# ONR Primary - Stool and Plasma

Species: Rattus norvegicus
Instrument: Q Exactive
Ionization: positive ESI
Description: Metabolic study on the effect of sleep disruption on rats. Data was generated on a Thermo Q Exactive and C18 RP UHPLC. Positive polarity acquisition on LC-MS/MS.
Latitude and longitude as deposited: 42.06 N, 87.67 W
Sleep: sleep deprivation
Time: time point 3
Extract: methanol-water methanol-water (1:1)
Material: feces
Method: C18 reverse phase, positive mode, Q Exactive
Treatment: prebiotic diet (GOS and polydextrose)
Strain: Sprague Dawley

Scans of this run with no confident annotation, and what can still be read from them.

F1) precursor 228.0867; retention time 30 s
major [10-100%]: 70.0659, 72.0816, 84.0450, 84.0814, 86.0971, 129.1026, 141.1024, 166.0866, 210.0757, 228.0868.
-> Precursor loses H2O to 210.0757. Best ion formula, uncertain: C10H14NO5+.

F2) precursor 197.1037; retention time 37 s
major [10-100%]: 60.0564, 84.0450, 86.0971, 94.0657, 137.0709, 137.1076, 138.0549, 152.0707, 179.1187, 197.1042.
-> Best ion formula, uncertain: C8H13N4O2+.

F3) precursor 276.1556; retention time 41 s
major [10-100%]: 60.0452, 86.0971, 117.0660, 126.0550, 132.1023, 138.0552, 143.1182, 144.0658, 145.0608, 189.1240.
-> Ion C11H22N3O5+, likely [M+H]+ of C11H21N3O5; structure open. Class: Carboxylic acids and derivatives. This scan alone may not settle the call.
Structure candidates for C11H21N3O5 [M+H]+, most likely first: 0.23 Ser-Gly-Leu, CC(C)CC(NC(=O)CNC(=O)C(N)CO)C(=O)O | 0.07 Ser-Gly-Ile, CCC(C)C(NC(=O)CNC(=O)C(N)CO)C(=O)O | 0.70 none of these

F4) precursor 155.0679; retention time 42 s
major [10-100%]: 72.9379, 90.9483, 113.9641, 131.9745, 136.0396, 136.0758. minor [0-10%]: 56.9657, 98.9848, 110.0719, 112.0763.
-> No confident match or formula.

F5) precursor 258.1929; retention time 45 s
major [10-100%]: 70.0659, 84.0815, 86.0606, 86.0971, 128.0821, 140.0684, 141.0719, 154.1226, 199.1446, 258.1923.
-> Ion C11H24N5O2+, likely [M+H]+ of C11H23N5O2; structure open. Class: Carboxylic acids and derivatives.
Structure candidates for C11H23N5O2 [M+H]+, most likely first: 0.12 CC(C)CC(NC(=O)CCCN=C(N)N)C(N)=O (in silico) | 0.05 CCC(C)C(NC(=O)CCCN=C(N)N)C(N)=O (in silico) | 0.83 none of these

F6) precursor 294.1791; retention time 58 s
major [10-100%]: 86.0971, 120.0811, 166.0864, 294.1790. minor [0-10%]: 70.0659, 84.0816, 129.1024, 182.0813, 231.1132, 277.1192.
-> [M+Na]+ of C13H25N3O3; best candidate, uncertain: N-[4-[3-acetamidopropyl(acetyl)amino]butyl]acetamide, CC(=O)NCCCCN(CCCNC(C)=O)C(C)=O. This ion alone may not settle the call.

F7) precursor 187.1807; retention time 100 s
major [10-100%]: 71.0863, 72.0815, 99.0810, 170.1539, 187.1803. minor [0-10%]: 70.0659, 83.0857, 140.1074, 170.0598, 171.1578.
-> Precursor loses NH3 to 170.1539. [M+H]+ of C10H22N2O; a weak lead is putrescine-C6:0, CCCCCC(=O)NCCCCN or something close to it. This structure is predicted, not taken from a compound database.
Structure candidates for C10H22N2O [M+H]+, most likely first: 0.59 putrescine-C6:0, CCCCCC(=O)NCCCCN (in silico) | 0.41 none of these

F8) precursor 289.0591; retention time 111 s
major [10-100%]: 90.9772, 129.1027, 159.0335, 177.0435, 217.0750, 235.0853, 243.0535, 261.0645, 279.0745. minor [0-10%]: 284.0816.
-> Precursor loses CO to 261.0645, CH2O2 to 243.0535. Small ions: 129.1027 C6H13N2O+. Tentative formulas, best first: C11H14ClN2O5+ (score 0.10, explains 46%).

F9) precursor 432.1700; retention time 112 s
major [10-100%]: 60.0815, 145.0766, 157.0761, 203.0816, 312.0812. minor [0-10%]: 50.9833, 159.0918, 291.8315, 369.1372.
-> Small ions: 159.0918 C10H11N2+, 157.0761 C10H9N2+, 145.0766 C9H9N2+, 60.0815 C3H10N+. Tentative formulas, best first: C20H26N5O4S+ (score 0.55, explains 79%); C28H22N3O2+ (score 0.45, explains 79%). If right, neutral C20H25N5O4S, [M+H]+.

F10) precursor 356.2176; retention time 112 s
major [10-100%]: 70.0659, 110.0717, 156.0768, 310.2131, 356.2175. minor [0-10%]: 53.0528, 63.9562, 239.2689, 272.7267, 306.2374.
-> Precursor loses CH2O2 to 310.2131. Best ion formula, uncertain: C17H30N3O5+. This ion alone may not settle the call.

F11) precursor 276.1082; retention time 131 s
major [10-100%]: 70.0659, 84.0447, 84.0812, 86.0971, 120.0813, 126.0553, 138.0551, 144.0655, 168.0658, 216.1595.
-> Precursor loses C5H8O4 to 144.0655. Best ion formula, uncertain: C11H18NO7+. This scan alone may not settle the call.
Structure candidates, most likely first: 0.09 CC(O)=NC1C2OCC(O2)C(O)C1OC(C)C(=O)O as [M+H]+ | 0.09 N-Acetylmuramic Acid, CC(=O)NC1C(O)OC(CO)C(O)C1OC(C)C(=O)O as [M+H-H2O]+ | 0.09 C=CC(=O)N(C(C)=O)C1C(O)OC(CO)C(O)C1O as [M+H]+ | 0.73 none of these

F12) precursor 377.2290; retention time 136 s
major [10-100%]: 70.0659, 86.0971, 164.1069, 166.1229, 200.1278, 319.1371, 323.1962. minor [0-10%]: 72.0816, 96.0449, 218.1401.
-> Ion C17H33N2O7+, likely [M+H]+ of C17H32N2O7; structure open.

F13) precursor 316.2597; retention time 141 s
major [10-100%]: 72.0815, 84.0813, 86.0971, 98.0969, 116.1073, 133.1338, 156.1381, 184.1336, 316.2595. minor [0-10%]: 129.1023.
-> Ion C16H34N3O3+, likely [M+H]+ of C16H33N3O3; structure open. This scan alone may not settle the call.

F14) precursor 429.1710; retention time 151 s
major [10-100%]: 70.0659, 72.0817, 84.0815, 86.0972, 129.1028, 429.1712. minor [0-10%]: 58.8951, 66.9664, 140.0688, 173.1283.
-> Small ions: 129.1028 C6H13N2O+, 86.0972 C5H12N+, 84.0815 C5H10N+. Often a marker: 86.0972 (leucine or isoleucine immonium), 84.0815 (lysine or pipecolate immonium); isomers are possible.

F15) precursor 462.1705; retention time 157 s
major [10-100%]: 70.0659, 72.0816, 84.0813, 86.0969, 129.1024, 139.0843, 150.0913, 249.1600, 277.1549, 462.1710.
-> Small ions: 150.0913 C9H12NO+, 129.1024 C6H13N2O+, 86.0969 C5H12N+, 84.0813 C5H10N+, 70.0659 C4H8N+. Often a marker: 86.0969 (leucine or isoleucine immonium), 84.0813 (lysine or pipecolate immonium), 70.0659 (proline immonium); isomers are possible.

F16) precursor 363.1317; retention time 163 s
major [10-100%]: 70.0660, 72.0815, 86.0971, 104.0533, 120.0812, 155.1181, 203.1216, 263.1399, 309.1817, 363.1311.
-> Small ions: 155.1181 C8H15N2O+, 120.0812 C8H10N+, 86.0971 C5H12N+, 72.0815 C4H10N+. Often a marker: 120.0812 (phenylalanine immonium), 86.0971 (leucine or isoleucine immonium); isomers are possible.

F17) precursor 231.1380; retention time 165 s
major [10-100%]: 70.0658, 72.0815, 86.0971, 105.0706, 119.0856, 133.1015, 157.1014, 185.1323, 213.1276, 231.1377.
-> Precursor loses H2O to 213.1276, CH2O2 to 185.1323. Small ions: 157.1014 C12H13+, 133.1015 C10H13+, 119.0856 C9H11+, 105.0706 C8H9+, 86.0971 C5H12N+, 72.0815 C4H10N+, 70.0658 C4H8N+. Often a marker: 86.0971 (leucine or isoleucine immonium), 70.0658 (proline immonium); isomers are possible.

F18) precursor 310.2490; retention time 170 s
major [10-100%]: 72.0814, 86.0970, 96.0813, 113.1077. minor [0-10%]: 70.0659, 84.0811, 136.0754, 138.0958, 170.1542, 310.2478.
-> Best ion formula, uncertain: C17H32N3O2+.

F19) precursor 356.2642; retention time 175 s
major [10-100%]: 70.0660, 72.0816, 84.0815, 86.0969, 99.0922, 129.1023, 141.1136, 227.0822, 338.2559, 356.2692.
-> Small ions: 141.1136 C6H13N4+, 129.1023 C6H13N2O+, 99.0922 C5H11N2+, 86.0969 C5H12N+, 84.0815 C5H10N+. Often a marker: 86.0969 (leucine or isoleucine immonium), 84.0815 (lysine or pipecolate immonium); isomers are possible. Tentative formulas, best first: C17H34N5O3+ (score 0.49, explains 60%).

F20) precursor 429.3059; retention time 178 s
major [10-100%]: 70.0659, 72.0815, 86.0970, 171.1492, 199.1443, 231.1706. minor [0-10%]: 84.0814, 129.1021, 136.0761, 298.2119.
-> Ion C21H41N4O5+, likely [M+H]+ of C21H40N4O5; structure open. This scan alone may not settle the call.

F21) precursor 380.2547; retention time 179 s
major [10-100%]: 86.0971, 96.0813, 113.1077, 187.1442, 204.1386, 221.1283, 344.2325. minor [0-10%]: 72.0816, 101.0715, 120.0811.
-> Best ion formula, uncertain: C20H34N3O4+.

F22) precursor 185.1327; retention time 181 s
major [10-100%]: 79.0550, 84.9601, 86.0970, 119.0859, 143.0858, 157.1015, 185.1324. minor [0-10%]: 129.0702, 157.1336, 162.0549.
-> Precursor loses C2H4 to 157.1015, C3H6 to 143.0858. Small ions: 157.1015 C12H13+, 143.0858 C11H11+, 129.0702 C10H9+, 119.0859 C9H11+, 79.0550 C6H7+.

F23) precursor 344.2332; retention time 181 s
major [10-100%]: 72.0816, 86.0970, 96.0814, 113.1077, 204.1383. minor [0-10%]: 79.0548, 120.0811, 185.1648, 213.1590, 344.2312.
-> Best ion formula, uncertain: C20H30N3O2+.

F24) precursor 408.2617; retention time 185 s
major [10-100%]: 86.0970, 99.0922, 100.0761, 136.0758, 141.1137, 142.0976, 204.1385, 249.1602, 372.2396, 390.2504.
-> Small ions: 142.0976 C6H12N3O+, 141.1137 C6H13N4+, 136.0758 C8H10NO+, 100.0761 C5H10NO+, 99.0922 C5H11N2+, 86.0970 C5H12N+. Often a marker: 136.0758 (tyrosine immonium), 86.0970 (leucine or isoleucine immonium); isomers are possible. Tentative formulas, best first: C20H34N5O4+ (score 0.36, explains 94%).

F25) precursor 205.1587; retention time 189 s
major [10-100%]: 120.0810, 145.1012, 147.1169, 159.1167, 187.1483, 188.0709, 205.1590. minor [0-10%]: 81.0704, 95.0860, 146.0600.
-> Precursor loses H2O to 187.1483, C2H6O to 159.1167. Small ions: 159.1167 C12H15+, 147.1169 C11H15+, 145.1012 C11H13+, 95.0860 C7H11+, 81.0704 C6H9+. Tentative formulas, best first: C14H21O+ (score 0.95, explains 76%).

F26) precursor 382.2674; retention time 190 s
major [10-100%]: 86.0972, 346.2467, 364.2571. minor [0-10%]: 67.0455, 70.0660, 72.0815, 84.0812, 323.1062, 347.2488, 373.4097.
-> Precursor loses H2O to 364.2571, 2 H2O to 346.2467. Best ion formula, uncertain: C18H37N3NaO4+.

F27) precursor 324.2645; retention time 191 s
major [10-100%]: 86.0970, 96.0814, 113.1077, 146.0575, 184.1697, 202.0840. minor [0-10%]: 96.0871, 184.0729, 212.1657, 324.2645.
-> Best ion formula, uncertain: C18H34N3O2+.

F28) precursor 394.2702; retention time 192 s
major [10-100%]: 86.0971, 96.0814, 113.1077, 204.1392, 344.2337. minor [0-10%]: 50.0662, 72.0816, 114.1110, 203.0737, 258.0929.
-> Small ions: 113.1077 C6H13N2+, 96.0814 C6H10N+, 86.0971 C5H12N+. Often a marker: 86.0971 (leucine or isoleucine immonium); isomers are possible. Tentative formulas, best first: C21H36N3O4+ (score 0.82, explains 70%). If right, neutral C21H35N3O4, [M+H]+.

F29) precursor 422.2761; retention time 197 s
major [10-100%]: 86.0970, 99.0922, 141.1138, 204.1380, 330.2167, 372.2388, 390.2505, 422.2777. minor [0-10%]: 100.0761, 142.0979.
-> Precursor loses CH4O to 390.2505. Best ion formula, uncertain: C21H36N5O4+. Class: Carboxylic acids and derivatives.

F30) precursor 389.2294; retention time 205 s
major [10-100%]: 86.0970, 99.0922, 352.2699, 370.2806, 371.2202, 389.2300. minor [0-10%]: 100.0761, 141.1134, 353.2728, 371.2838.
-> Precursor loses H2O to 371.2202. Small ions: 141.1134 C6H13N4+, 100.0761 C5H10NO+, 99.0922 C5H11N2+, 86.0970 C5H12N+. Often a marker: 86.0970 (leucine or isoleucine immonium); isomers are possible.

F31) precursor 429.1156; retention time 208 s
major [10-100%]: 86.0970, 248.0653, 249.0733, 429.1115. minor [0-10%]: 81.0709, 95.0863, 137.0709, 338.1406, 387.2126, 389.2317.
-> Small ions: 137.0709 C7H9N2O+, 95.0863 C7H11+, 86.0970 C5H12N+. Tentative formulas, best first: C18H17N6O7+ (score 0.12, explains 65%).

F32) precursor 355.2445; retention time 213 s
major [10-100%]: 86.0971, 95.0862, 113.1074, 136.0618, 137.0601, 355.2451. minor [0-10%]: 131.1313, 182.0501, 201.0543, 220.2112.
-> Small ions: 137.0601 C8H9O2+, 136.0618 C5H6N5+, 113.1074 C6H13N2+, 95.0862 C7H11+, 86.0971 C5H12N+. Often a marker: 136.0618 (protonated adenine), 86.0971 (leucine or isoleucine immonium); isomers are possible.

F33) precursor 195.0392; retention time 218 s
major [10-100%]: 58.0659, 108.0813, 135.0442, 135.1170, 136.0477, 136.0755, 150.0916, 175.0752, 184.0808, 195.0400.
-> Not annotated.

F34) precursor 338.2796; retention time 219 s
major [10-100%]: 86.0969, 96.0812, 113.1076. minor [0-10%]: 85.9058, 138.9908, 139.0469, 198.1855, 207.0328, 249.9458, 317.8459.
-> Best ion formula, uncertain: C19H36N3O2+. Class: Carboxylic acids and derivatives.
